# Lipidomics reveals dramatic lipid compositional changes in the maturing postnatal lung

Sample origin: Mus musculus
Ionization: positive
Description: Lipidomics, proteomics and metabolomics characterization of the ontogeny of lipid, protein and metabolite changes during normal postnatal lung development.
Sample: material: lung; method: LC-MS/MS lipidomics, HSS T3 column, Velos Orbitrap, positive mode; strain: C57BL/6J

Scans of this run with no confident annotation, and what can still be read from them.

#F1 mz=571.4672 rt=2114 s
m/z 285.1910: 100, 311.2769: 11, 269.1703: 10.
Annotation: Ion formula C37H63O4+; adduct and structure open. This scan alone may not settle the call. Much of the strong signal is not assigned to this ion.

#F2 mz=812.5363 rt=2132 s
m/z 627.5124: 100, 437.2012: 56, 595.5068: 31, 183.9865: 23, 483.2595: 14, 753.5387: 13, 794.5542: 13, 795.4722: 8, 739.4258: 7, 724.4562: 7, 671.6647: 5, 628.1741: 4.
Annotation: Tentative composition C44H79NO10P+.
Peak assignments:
595.5068 C40H67O3+
753.5387 C43H78O8P+ (loss of CHNO2)

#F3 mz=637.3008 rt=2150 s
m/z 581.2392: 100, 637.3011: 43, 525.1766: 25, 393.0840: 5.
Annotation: Losses from the precursor: C4H8 to 581.2392. Formula candidates: C29H49O15+ (score 0.89, explains 100%). Top candidate: [M+H]+ of C29H48O15. If C29H49O15+: main product ions: 581.2392 C25H41O15+, 525.1766 C21H33O15+, 393.0840 C11H21O15+. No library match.

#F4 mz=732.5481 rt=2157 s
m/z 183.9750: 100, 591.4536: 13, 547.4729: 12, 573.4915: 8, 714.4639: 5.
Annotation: Tentative composition C40H79NO8P+.
Peak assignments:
547.4729 C38H61NO+•

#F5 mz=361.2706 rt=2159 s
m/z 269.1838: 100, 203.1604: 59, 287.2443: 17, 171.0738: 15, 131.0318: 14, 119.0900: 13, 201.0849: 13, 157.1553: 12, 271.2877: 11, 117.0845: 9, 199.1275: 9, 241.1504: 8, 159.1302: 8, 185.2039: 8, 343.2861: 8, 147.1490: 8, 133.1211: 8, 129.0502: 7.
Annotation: Tentative composition C23H37O3+. Much of the strong signal is not assigned to this ion.

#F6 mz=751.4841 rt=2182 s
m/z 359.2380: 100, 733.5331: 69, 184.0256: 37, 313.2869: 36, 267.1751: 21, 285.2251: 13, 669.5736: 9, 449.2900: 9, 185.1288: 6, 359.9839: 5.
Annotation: Tentative composition C42H72O9P+. Another ion of the same compound would help confirm this.

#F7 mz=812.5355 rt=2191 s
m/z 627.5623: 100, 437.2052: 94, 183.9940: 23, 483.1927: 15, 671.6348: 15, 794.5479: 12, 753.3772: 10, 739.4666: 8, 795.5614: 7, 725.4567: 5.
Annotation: Tentative composition C44H79NO10P+.

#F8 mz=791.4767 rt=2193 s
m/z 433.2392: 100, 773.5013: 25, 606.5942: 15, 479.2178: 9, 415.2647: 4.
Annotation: Tentative composition C42H73NaO10P+. This scan alone may not settle the call.

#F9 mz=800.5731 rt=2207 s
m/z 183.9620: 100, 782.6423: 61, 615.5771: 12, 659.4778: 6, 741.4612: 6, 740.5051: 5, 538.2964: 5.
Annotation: Tentative composition C44H83NO9P+. Much of the strong signal is not assigned to this ion.

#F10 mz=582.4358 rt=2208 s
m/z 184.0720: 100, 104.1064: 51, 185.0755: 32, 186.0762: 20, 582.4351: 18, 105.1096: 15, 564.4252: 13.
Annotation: Losses from the precursor: H2O to 564.4252. Small ions: 104.1064 C5H14NO+. Commonly read as 104.1064 (choline), though other structures fit. No confident formula. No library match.

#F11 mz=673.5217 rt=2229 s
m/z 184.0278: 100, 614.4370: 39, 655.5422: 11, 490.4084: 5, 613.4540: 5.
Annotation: Probably SM 32:2;O2, C37H73N2O6P, as [M+H]+. This scan alone may not settle the call.
Peak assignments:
184.0278 C8H9O3P+•
613.4540 C35H66O6P+ (loss of C2H8N2)

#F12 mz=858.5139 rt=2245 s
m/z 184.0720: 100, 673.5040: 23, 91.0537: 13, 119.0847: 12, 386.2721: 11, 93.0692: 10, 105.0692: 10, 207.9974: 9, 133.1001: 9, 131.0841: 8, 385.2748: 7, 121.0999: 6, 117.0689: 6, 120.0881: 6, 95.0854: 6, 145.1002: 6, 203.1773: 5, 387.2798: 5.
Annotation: Small ions: 145.1002 C11H13+, 133.1001 C10H13+, 131.0841 C10H11+, 121.0999 C9H13+, 119.0847 C9H11+, 117.0689 C9H9+, 105.0692 C8H9+, 95.0854 C7H11+, 93.0692 C7H9+, 91.0537 C7H7+. No confident formula. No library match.

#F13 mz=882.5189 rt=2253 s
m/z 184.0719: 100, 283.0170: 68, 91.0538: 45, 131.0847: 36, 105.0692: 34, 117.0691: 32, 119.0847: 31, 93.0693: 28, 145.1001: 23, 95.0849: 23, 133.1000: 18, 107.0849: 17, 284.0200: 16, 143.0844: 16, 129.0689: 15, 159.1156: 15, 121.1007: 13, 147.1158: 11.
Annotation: Tentatively the lipid PS 44:11 (C50H76NO10P, [M+H]+).
Peak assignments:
91.0538 C7H7+
93.0693 C7H9+
95.0849 C7H11+
105.0692 C8H9+
107.0849 C8H11+
117.0691 C9H9+
119.0847 C9H11+
121.1007 C9H13+
129.0689 C10H9+
131.0847 C10H11+
133.1000 C10H13+
143.0844 C11H11+
145.1001 C11H13+
147.1158 C11H15+
159.1156 C12H15+
184.0719 C5H15NO4P+

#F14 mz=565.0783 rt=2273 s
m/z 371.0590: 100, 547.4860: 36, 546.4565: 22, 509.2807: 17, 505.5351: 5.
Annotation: [M+H]+ of C16H26N2O16P2; a weak lead is dTDP-D-glucose, Cc1cn(C2CC(O)C(COP(=O)(O)OP(=O)(O)OC3OC(CO)C(O)C(O)C3O)O2)c(=O)[nH]c1=O or something close to it.
Candidates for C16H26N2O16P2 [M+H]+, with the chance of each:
dTDP-D-glucose, Cc1cn(C2CC(O)C(COP(=O)(O)OP(=O)(O)OC3OC(CO)C(O)C(O)C3O)O2)c(=O)[nH]c1=O: 56%
not listed: 44%

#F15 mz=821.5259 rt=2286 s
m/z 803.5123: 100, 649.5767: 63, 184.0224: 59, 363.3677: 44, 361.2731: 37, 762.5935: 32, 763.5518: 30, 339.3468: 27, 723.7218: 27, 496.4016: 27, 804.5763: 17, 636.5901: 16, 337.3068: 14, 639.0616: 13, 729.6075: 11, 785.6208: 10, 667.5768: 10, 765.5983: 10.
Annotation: Tentative composition C46H78O10P+. This scan alone may not settle the call.
